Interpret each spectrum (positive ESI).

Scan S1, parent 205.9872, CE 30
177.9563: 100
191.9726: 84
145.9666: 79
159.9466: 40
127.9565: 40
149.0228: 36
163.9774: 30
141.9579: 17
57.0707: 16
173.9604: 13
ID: Likely inorganic or metal-containing ion. Retention time: 16.2 min.

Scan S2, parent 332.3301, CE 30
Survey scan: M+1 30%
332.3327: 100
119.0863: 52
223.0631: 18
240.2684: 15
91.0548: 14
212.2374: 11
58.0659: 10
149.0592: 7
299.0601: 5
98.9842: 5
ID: Composition C23H42N+; not identified further. A better scan would help confirm this. Retention time: 16.2 min.
Annotated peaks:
  58.0659: C3H8N+
  91.0548: C7H7+
  119.0863: C9H11+
  212.2374: C14H30N+
  240.2684: C16H34N+ loss of C7H8
  332.3327: C23H42N+ (precursor)

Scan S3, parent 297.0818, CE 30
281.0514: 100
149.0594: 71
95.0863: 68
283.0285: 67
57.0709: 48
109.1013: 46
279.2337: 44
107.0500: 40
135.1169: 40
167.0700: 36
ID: Fragments with one fitting formula: 107.0500 C7H7O+, 95.0863 C7H11+. Retention time: 16.2 min.

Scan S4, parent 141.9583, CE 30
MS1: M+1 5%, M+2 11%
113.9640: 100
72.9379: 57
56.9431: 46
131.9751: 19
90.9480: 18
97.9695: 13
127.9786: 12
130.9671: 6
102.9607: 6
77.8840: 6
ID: Likely inorganic or metal-containing ion. Retention time: 16.2 min.

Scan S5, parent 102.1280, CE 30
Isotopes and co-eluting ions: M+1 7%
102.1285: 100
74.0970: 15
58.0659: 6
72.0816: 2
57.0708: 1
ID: Likely Triethylamine, CCN(CC)CC (C6H15N, [M+H]+). Class: Organonitrogen compounds. Retention time: 16.2 min.
Possible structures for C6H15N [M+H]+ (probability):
  0.78 Triethylamine, CCN(CC)CC
  0.22 not listed
Annotated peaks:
  57.0708: C4H9+ loss of C2H7N
  58.0659: C3H8N+ loss of C3H8
  72.0816: C4H10N+ loss of C2H6
  74.0970: C4H12N+ loss of C2H4
  102.1285: C6H16N+ (precursor)

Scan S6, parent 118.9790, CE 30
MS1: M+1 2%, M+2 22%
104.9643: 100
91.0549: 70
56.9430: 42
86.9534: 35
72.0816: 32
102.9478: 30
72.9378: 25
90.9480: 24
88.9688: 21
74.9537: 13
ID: Likely inorganic or metal-containing ion. Retention time: 16.2 min.

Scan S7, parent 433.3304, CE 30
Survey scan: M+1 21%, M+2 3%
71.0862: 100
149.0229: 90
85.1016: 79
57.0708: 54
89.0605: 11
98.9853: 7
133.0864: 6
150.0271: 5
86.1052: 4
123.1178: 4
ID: C27H45O4+; most likely C27H44O4 as [M+H]+. No structure assigned. Class: Benzene and substituted derivatives. Retention time: 16.2 min.
Possible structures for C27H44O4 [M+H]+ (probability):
  0.14 CC(C)CCCCCCCOC(=O)c1ccccc1C(=O)OCCCCCCC(C)C
  0.09 2-O-decyl 1-O-nonyl benzene-1,2-dicarboxylate, CCCCCCCCCCOC(=O)c1ccccc1C(=O)OCCCCCCCCC
  0.77 not listed
Annotated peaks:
  57.0708: C4H9+
  71.0862: C5H11+
  85.1016: C6H13+
  149.0229: C8H5O3+

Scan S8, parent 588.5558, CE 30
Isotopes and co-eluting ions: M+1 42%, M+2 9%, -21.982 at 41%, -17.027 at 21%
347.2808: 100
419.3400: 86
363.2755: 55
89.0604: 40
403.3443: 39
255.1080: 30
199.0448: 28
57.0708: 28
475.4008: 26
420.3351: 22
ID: Best ion formula, uncertain: C35H74NO5+. This spectrum alone may not be enough to confirm it. Retention time: 16.2 min.

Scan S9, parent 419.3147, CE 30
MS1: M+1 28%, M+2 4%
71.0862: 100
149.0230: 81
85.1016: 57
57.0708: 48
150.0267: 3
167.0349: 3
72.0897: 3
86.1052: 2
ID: Fragments with one fitting formula: 85.1016 C6H13+, 71.0862 C5H11+. Retention time: 16.2 min.

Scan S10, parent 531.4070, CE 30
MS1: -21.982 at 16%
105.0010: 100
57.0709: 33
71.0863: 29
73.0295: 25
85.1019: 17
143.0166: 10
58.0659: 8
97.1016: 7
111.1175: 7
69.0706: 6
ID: [M+H]+ of C30H58O5S; probably CCCCCCCCCCCCOC(=O)CCSCCC(=O)OCCCCCCC(O)CCCCC or a near isomer. Class: Carboxylic acids and derivatives. Retention time: 16.2 min.
Possible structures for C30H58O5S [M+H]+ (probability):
  0.30 Didodecyl 3,3'-sulphinylbispropionate, CCCCCCCCCCCCOC(=O)CC[S+]([O-])CCC(=O)OCCCCCCCCCCCC
  0.05 CCCCCCCCCCCCOC(=O)CCSCCC(=O)OCCCCCCC(O)CCCCC
  0.04 CCCCCCCCCCCCOC(=O)CCSCC(O)C(=O)OCCCCCCCCCCCC
  0.03 CC(C)CCCCCCCCCOC(=O)CC[S+]([O-])CCC(=O)OCCCCCCCCCC(C)C (in silico)
  0.03 CCCCCCCCCCCCOC(=O)CCSCCC(=O)OCCCCCCCCCCCCO (in silico)
  0.55 not listed
Annotated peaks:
  57.0709: C4H9+
  69.0706: C5H9+
  71.0863: C5H11+
  73.0295: C3H5O2+
  85.1019: C6H13+
  97.1016: C7H13+
  105.0010: C3H5O2S+
  111.1175: C8H15+
  143.0166: C6H7O2S+

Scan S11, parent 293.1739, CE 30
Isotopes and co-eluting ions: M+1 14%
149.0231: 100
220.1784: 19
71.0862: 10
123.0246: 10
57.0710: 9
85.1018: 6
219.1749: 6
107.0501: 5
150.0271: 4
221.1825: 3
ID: [M+H]+ of C17H24O4; a weak lead is 2-nonoxycarbonylbenzoic acid, CCCCCCCCCOC(=O)c1ccccc1C(=O)O or something close to it. Retention time: 16.2 min.
Possible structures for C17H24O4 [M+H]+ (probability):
  0.18 monoisononyl phthalate, CC(C)CCCCCCOC(=O)c1ccccc1C(=O)O
  0.17 2-nonoxycarbonylbenzoic acid, CCCCCCCCCOC(=O)c1ccccc1C(=O)O
  0.65 not listed
Annotated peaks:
  57.0710: C4H9+
  71.0862: C5H11+
  85.1018: C6H13+
  107.0501: C7H7O+
  149.0231: C8H5O3+
  219.1749: C15H23O+ loss of C2H2O3

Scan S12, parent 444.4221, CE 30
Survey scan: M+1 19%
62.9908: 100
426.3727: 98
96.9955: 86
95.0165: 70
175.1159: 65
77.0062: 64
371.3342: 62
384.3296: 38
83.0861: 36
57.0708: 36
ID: Fragments with one fitting formula: 83.0861 C6H11+. Retention time: 16.3 min.

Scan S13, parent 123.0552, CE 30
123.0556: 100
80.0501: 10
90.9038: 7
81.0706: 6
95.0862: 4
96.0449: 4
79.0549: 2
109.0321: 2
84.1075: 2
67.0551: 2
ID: Likely Nicotinamide, NC(=O)c1cccnc1 (C6H6N2O, [M+H]+). Retention time: 16.2 min.

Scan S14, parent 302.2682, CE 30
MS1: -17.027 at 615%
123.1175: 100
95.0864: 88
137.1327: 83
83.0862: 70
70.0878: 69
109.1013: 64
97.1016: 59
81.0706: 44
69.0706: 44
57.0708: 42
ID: C17H36NO3+; most likely C17H32O3 as [M+NH4]+. No structure assigned. Retention time: 16.2 min.
Annotated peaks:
  57.0708: C4H9+
  69.0706: C5H9+
  81.0706: C6H9+
  83.0862: C6H11+
  95.0864: C7H11+
  97.1016: C7H13+
  109.1013: C8H13+
  123.1175: C9H15+
  137.1327: C10H17+

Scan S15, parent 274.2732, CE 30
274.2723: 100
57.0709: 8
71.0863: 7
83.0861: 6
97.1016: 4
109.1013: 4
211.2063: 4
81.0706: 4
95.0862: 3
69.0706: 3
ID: Fragments with one fitting formula: 71.0863 C5H11+, 69.0706 C5H9+. Retention time: 16.2 min.

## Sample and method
Organism: Homo sapiens
Acquired on: Agilent 6545 QTOF
Sample: material: breast cancer cells; extract: 80% methanol; strain: MDA-MB-231; genotype: control (empty vector); chromatography: Reversed phase; Agilent InfityLab Poroshell 120 SB-C18 (100 x 2.1mm, 2.7um)
Title: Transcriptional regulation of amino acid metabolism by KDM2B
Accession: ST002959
